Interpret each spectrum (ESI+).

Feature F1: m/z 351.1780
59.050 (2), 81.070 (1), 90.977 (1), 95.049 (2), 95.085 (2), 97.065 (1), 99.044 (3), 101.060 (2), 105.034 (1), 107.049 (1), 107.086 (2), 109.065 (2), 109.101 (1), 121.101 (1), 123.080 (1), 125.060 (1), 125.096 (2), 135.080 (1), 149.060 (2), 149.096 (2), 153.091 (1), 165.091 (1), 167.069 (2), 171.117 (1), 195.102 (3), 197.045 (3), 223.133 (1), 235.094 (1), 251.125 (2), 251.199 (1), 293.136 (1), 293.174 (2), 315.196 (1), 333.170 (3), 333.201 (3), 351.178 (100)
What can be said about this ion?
C17H28NaO6+; most likely C17H28O6 as [M+Na]+. No structure assigned. Observed at 137 s.
Peak assignments: 59.050 C3H7O+; 81.070 C6H9+; 95.049 C6H7O+; 95.085 C7H11+; 97.065 C6H9O+; 99.044 C5H7O2+; 101.060 C5H9O2+; 105.034 C7H5O+; 107.049 C7H7O+; 107.086 C8H11+; 109.065 C7H9O+; 109.101 C8H13+; 121.101 C9H13+; 123.080 C8H11O+; 125.060 C7H9O2+; 125.096 C8H13O+; 135.080 C9H11O+; 149.060 C9H9O2+; 149.096 C10H13O+; 153.091 C9H13O2+; 165.091 C10H13O2+; 167.069 C7H12NaO3+; 171.117 C13H15+; 195.102 C11H15O3+; 197.045 C9H9O5+; 223.133 C13H19O3+; 235.094 C11H16NaO4+; 251.125 C12H20NaO4+; 293.136 C14H22NaO5+ (loss of C3H6O); 351.178 C17H28NaO6+ precursor

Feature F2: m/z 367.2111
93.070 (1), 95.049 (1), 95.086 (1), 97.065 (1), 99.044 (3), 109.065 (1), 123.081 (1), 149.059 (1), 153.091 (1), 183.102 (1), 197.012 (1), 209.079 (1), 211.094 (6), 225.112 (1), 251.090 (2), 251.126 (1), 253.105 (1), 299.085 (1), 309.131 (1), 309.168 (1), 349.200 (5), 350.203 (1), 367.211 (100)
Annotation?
Best ion formula, uncertain: C20H31O6+. Observed at 136 s.
Peak assignments: 93.070 C7H9+; 95.049 C6H7O+; 95.086 C7H11+; 97.065 C6H9O+; 99.044 C5H7O2+; 109.065 C7H9O+; 123.081 C8H11O+; 149.059 C9H9O2+; 153.091 C9H13O2+; 183.102 C10H15O3+; 225.112 C12H17O4+; 251.090 C13H15O5+; 253.105 C13H17O5+; 309.131 C16H21O6+ (loss of C4H10); 309.168 C17H25O5+ (loss of C3H6O); 349.200 C20H29O5+ (loss of H2O); 367.211 C20H31O6+ precursor
Ranked candidates for C20H30O6 [M+H]+: CCCCCC(CC(=O)OC)c1c(O)cc(O)c(C(=O)CC(C)C)c1O, p=0.13; none of these, p=0.87

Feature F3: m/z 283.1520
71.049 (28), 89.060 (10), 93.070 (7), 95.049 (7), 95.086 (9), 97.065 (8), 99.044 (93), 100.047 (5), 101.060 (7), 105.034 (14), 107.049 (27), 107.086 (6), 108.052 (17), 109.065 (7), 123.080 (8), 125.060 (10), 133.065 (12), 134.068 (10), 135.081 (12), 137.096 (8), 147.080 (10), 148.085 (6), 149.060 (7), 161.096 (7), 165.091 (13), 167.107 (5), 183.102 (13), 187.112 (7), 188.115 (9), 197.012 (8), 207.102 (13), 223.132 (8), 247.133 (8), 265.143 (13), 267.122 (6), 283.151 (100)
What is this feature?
Ranked ion formulas (unconfirmed): C15H23O5+ 0.58. Under C15H23O5+: fragment formulas: 267.122 C14H19O5+, 265.143 C15H21O4+, 247.133 C15H19O3+, 223.132 C13H19O3+, 207.102 C12H15O3+, 187.112 C13H15O+, 183.102 C10H15O3+, 167.107 C10H15O2+, 165.091 C10H13O2+, 161.096 C11H13O+, 149.060 C9H9O2+, 147.080 C10H11O+, 137.096 C9H13O+, 135.081 C9H11O+, 133.065 C9H9O+, 125.060 C7H9O2+, 123.080 C8H11O+, 109.065 C7H9O+, 107.086 C8H11+, 107.049 C7H7O+, 105.034 C7H5O+, 101.060 C5H9O2+, 99.044 C5H7O2+, 97.065 C6H9O+, 95.086 C7H11+, 95.049 C6H7O+, 93.070 C7H9+, 89.060 C4H9O2+, 71.049 C4H7O+. Precursor loses H2O to 265.143. Observed at 137 s.

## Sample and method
Source: Homo sapiens
Instrument: Q Exactive
This injection: method: C18 reverse phase, positive ESI, Q Exactive; extract: ethanol-water (9:1); time: day 5; material: arm skin swab
Tags: SEED, untargeted metabolomics, fecal
Accession: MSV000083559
